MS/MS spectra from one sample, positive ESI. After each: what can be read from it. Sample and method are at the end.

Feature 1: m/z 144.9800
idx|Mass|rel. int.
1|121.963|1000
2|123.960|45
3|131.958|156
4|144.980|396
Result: Reads as inorganic or metal-containing ion. This scan alone may not settle the call. Observed at 7.5 min.

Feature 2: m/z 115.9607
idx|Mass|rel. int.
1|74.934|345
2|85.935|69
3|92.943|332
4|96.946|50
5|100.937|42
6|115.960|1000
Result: Reads as inorganic or metal-containing ion. This scan alone may not settle the call. Observed at 7.5 min.

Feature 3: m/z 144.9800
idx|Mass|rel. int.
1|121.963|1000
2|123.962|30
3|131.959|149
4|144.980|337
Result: Reads as inorganic or metal-containing ion. This scan alone may not settle the call. Observed at 7.5 min.

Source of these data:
Organism or sample type: Homo sapiens
MS platform: maXis
Study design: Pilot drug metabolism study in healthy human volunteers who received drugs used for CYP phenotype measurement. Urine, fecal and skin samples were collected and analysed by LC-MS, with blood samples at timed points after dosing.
Sample metadata: material: skin; clinical group: healthy
Data set: DrugMetabolism
Repository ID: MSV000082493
